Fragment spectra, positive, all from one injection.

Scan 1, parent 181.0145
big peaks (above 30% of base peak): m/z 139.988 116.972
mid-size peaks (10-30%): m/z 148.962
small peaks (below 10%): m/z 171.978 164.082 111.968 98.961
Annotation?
Reads as inorganic or metal-containing ion. Retention 12.1 min.

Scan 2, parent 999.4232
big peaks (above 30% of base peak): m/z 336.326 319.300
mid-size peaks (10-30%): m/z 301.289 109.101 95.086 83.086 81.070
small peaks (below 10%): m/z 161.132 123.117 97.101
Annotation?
Small ions: 161.132 C12H17+, 123.117 C9H15+, 109.101 C8H13+, 97.101 C7H13+, 95.086 C7H11+, 83.086 C6H11+, 81.070 C6H9+. No confident formula. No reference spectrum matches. Retention 12.3 min.

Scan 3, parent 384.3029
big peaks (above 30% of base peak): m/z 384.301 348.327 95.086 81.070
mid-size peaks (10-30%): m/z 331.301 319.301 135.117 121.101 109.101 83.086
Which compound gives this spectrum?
Mass differences fit HCl to 348.327. Small ions: 135.117 C10H15+, 121.101 C9H13+, 109.101 C8H13+, 95.086 C7H11+, 83.086 C6H11+, 81.070 C6H9+. No confident formula. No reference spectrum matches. Retention 12.3 min.

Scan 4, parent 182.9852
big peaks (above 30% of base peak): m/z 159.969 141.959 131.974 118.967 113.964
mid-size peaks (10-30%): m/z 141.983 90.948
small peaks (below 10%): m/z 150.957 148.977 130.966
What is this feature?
Likely iron adduct ion: FeC5H7N2O2+. Retention 12.3 min.

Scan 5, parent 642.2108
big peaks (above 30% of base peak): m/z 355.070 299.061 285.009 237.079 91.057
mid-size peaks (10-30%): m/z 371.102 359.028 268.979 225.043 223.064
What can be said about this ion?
Reads as siloxane background ion. Retention 12.4 min.

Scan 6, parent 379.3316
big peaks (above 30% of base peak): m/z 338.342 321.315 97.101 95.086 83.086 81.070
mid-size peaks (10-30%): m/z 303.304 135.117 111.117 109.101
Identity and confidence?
Small ions: 135.117 C10H15+, 111.117 C8H15+, 109.101 C8H13+, 97.101 C7H13+, 95.086 C7H11+, 83.086 C6H11+, 81.070 C6H9+. No confident formula. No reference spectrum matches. Retention 12.4 min.

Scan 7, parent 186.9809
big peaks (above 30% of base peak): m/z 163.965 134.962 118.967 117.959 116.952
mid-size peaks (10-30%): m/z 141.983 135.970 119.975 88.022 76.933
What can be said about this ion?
Reads as inorganic or metal-containing ion. Retention 12.5 min.

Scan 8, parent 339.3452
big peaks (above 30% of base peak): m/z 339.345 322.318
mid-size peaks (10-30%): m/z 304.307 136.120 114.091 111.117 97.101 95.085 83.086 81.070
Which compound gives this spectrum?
Composition C22H44NO+; not identified further. Likely class: Fatty Acyls. What was isolated is the M+1 isotope of that ion. Retention 12.6 min.

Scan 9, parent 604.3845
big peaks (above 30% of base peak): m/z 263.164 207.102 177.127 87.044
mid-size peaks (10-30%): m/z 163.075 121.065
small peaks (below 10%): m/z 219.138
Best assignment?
Likely Cc1cc(CCC(=O)OCCOCCOCCOC(=O)CCc2cc(C)c(O)c(C(C)(C)C)c2)cc(C(C)(C)C)c1O (C34H50O8, [M+NH4]+). Retention 12.6 min.
Annotated peaks: 263.164 C16H23O3+ (*CCOC(=O)CCc1cc(C)c(O)c(C(C)(C)C)c1); 219.138 C14H19O2+ (*C(=O)CCc1cc(C)c(O)c(C(C)(C)C)c1); 207.102 C12H15O3+; 177.127 C12H17O+ (*Cc1cc(C)c(O)c(C(C)(C)C)c1); 163.075 C10H11O2+; 121.065 C8H9O+; 87.044 C4H7O2+
Possible structures for C34H50O8 [M+NH4]+ (probability): Cc1cc(CCC(=O)OCCOCCOCCOC(=O)CCc2cc(C)c(O)c(C(C)(C)C)c2)cc(C(C)(C)C)c1O: 0.85; none of these: 0.15

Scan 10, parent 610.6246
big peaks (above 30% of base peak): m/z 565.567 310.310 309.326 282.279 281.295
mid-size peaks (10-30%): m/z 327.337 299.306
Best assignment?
Mass differences fit C2H7N to 565.567. Candidate ion formulas, none certain: C38H80N3O2+ (87% of fragment height). If right, neutral C38H79N3O2, [M+H]+. Assuming C38H80N3O2+: fragment formulas: 565.567 C36H73N2O2+, 327.337 C20H43N2O+, 310.310 C20H40NO+, 309.326 C20H41N2+, 299.306 C18H39N2O+, 282.279 C18H36NO+, 281.295 C18H37N2+. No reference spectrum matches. Retention 12.6 min.

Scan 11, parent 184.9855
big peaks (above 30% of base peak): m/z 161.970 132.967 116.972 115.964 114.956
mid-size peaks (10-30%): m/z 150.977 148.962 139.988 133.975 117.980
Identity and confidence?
Reads as inorganic or metal-containing ion. Retention 12.6 min.

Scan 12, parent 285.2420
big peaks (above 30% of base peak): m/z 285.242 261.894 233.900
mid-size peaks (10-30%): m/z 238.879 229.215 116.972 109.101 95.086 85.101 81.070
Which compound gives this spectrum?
Composition C17H33O3+; not identified further. This scan alone may not settle the call. Retention 12.7 min.

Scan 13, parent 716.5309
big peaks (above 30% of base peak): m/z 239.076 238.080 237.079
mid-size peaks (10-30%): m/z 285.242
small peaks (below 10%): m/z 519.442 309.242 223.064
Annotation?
Ion formula probably C39H74NO10+. Retention 12.7 min.
Annotated peaks: 519.442 C33H59O4+ (C6H15NO6 lost); 309.242 C19H33O3+; 285.242 C17H33O3+; 239.076 C8H15O8+; 237.079 C15H11NO2+•

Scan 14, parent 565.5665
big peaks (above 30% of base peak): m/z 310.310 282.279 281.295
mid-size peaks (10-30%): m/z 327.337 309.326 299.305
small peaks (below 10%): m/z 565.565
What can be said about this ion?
[M+H]+ of C36H72N2O2; probably N-[2-(hexadecanoylamino)ethyl]octadecanamide, CCCCCCCCCCCCCCCCCC(=O)NCCNC(=O)CCCCCCCCCCCCCCC or a near isomer. Retention 12.8 min.
Annotated peaks: 565.565 C36H73N2O2+ (precursor); 327.337 C20H43N2O+; 310.310 C20H40NO+; 309.326 C20H41N2+; 299.305 C18H39N2O+; 282.279 C18H36NO+; 281.295 C18H37N2+
Possible structures for C36H72N2O2 [M+H]+ (probability): N-[2-(hexadecanoylamino)ethyl]octadecanamide, CCCCCCCCCCCCCCCCCC(=O)NCCNC(=O)CCCCCCCCCCCCCCC: 0.73; none of these: 0.27

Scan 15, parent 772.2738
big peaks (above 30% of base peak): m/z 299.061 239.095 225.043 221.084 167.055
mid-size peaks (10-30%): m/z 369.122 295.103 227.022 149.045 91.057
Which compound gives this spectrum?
Reads as siloxane background ion. Retention 13.0 min.

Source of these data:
Source given for the study: environmental samples
Instrument: Q Exactive
Material: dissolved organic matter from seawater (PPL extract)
Extract: solid phase extraction (PPL), methanol
Method: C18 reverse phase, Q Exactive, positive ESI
Data set: Lab ETNP 2017 and 2018
